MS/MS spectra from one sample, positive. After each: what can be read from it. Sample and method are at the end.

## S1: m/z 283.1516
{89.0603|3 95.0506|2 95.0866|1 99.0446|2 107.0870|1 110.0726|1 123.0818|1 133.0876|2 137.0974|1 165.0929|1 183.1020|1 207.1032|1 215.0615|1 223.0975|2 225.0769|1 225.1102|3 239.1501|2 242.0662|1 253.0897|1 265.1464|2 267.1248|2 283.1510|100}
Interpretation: Tentative composition C13H24NaO5+. A better scan would help confirm this. RT = 1.3 min

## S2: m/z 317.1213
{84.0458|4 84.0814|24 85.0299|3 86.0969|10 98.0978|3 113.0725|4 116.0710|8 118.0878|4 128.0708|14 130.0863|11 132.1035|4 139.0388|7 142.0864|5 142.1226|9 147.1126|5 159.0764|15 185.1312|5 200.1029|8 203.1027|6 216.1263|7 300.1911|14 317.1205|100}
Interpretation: By mass alone: 159.0764 C6H11N2O3+, 147.1126 C6H15N2O2+, 116.0710 C5H10NO2+, 86.0969 C5H12N+, 84.0814 C5H10N+. RT = 1.3 min

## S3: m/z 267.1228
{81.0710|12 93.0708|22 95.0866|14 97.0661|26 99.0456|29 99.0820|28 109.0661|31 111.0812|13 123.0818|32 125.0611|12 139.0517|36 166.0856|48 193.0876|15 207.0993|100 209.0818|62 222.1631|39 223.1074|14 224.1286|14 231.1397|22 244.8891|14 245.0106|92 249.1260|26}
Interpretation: By mass alone: 111.0812 C7H11O+, 93.0708 C7H9+. RT = 1.2 min

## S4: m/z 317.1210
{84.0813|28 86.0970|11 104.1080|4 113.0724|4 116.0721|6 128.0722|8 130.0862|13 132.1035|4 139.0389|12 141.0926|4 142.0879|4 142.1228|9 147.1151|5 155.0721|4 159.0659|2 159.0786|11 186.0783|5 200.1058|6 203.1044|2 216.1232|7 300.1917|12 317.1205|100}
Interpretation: By mass alone: 86.0970 C5H12N+, 84.0813 C5H10N+. RT = 1.2 min

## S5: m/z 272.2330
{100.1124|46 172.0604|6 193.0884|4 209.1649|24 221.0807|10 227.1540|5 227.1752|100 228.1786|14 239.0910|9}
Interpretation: Mass differences fit C2H7N to 227.1752. By mass alone: 100.1124 C6H14N+. Candidate ion formulas, none certain: C14H30N3O2+ 0.15. RT = 1.3 min

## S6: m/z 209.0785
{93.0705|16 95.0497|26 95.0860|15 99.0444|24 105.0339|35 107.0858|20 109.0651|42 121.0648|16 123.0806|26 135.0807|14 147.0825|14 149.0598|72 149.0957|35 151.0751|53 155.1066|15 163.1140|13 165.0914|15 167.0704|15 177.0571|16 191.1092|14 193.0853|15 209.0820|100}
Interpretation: By mass alone: 109.0651 C7H9O+, 107.0858 C8H11+, 99.0444 C5H7O2+, 95.0860 C7H11+, 95.0497 C6H7O+, 93.0705 C7H9+. RT = 1.3 min

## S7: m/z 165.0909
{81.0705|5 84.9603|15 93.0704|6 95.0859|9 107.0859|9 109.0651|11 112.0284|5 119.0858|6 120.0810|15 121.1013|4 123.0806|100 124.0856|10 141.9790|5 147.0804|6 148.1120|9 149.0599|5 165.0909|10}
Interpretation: Candidate ion formulas, none certain: C10H13O2+ 0.79. Under C10H13O2+: peaks explained: 149.0599 C9H9O2+, 147.0804 C10H11O+, 121.1013 C9H13+, 119.0858 C9H11+, 109.0651 C7H9O+, 107.0859 C8H11+, 95.0859 C7H11+, 93.0704 C7H9+, 81.0705 C6H9+. RT = 1.3 min

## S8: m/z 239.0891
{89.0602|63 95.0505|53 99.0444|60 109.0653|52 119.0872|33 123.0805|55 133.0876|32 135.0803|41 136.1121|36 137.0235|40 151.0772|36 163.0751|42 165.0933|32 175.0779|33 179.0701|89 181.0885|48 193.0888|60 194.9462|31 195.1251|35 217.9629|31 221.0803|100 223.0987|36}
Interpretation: Tentative composition C12H15O5+. RT = 1.3 min

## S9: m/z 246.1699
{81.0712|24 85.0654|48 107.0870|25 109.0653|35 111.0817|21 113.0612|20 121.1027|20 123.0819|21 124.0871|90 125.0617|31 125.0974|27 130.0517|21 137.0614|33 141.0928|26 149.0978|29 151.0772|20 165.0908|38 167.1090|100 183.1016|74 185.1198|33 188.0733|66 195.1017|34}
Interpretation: Tentative composition C12H24NO4+. RT = 1.3 min

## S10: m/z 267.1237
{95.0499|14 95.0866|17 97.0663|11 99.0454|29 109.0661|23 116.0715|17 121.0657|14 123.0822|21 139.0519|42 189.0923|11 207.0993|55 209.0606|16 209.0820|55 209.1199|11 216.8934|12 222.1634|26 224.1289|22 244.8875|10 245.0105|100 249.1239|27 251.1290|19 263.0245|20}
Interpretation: Mass differences fit C6H10O4 to 121.0657. By mass alone: 121.0657 C8H9O+, 116.0715 C5H10NO2+, 95.0499 C6H7O+. RT = 1.3 min

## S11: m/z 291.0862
{84.0457|6 95.0503|4 120.0823|5 123.0442|61(C7H7O2+) 136.0757|14 139.0389|100(C7H7O3+) 140.0440|8 147.0441|22(C9H7O2+) 151.0410|5 151.0774|5 161.0618|6 165.0546|24(C9H9O3+) 167.1086|5 179.0709|7(C10H11O3+) 182.0837|9 207.0653|15(C11H11O4+ loss of C4H4O2) 230.1320|5 247.1075|9 256.1587|5 291.0858|8(precursor)}
Interpretation: Tentatively epicatechin, Oc1cc(O)c2c(c1)OC(c1ccc(O)c(O)c1)C(O)C2 (C15H14O6, [M+H]+). RT = 1.2 min.
Possible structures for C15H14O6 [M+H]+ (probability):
- epicatechin, Oc1cc(O)c2c(c1)OC(c1ccc(O)c(O)c1)C(O)C2 (60%)
- Oc1cc(O)c(CC2OC2c2ccc(O)c(O)c2)c(O)c1 (3%)
- 2-(2,3-dihydroxyphenyl)-3,4-dihydro-2H-chromene-3,5,7-triol, Oc1cc(O)c2c(c1)OC(c1cccc(O)c1O)C(O)C2 (3%)
- other (34%)

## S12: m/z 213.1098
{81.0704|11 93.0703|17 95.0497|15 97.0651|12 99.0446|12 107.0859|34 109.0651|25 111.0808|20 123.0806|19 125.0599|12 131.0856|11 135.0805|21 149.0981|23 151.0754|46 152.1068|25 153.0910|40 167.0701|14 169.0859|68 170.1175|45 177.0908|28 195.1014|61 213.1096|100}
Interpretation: Tentative composition C9H18NaO4+. This spectrum alone may not be enough to confirm it. RT = 1.3 min

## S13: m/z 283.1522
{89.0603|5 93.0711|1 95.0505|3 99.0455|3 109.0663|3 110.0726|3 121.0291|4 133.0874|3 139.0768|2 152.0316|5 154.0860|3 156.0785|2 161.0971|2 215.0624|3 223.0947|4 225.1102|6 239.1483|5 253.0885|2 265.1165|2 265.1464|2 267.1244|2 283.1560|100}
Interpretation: By mass alone: 89.0603 C4H9O2+. RT = 1.2 min

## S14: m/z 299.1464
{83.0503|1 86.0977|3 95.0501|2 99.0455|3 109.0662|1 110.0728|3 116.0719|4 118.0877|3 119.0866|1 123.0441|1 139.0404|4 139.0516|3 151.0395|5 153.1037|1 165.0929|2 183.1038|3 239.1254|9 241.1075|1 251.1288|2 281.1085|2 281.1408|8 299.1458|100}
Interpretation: Tentative composition C11H19N6O4+. A better scan would help confirm this. RT = 1.2 min

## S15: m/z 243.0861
{95.0497|32(C6H7O+) 99.0446|13(C5H7O2+) 102.0917|23 109.0651|19(C7H9O+) 123.0443|21(C7H7O2+) 123.0807|13 137.0600|19(C8H9O2+) 140.0468|59(C7H8O3+•) 155.0702|100(C8H11O3+ loss of C3H4O3) 165.0548|23(C9H9O3+ loss of C2H6O3) 179.0702|14(C10H11O3+ loss of CH2O2 + H2O) 181.0495|70(C9H9O4+ loss of C2H6O2) 193.0498|25(C10H9O4+ loss of CH6O2) 193.1385|31 197.0491|14 202.1075|14 207.0654|30(C11H11O4+ loss of 2 H2O) 215.0586|35 217.0750|17 225.0755|21(C11H13O5+ loss of H2O) 233.0692|14 243.0885|23(precursor)}
Interpretation: Tentatively 2,3-dihydroxy-1-(4-hydroxy-3,5-dimethoxyphenyl)propan-1-one, COc1cc(C(=O)C(O)CO)cc(OC)c1O (C11H14O6, [M+H]+). RT = 1.3 min.
Possible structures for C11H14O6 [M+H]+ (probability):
- 2,3-dihydroxy-1-(4-hydroxy-3,5-dimethoxyphenyl)propan-1-one, COc1cc(C(=O)C(O)CO)cc(OC)c1O (58%)
- methyl 2-hydroxy-2-(4-hydroxy-3,5-dimethoxyphenyl)acetate, COC(=O)C(O)c1cc(OC)c(O)c(OC)c1 (4%)
- syringylglycerol, COc1cc(C(=O)OCCO)cc(OC)c1O (3%)
- other (35%)

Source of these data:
Source: Homo sapiens
MS platform: Q Exactive
Material: skin swab
Dataset: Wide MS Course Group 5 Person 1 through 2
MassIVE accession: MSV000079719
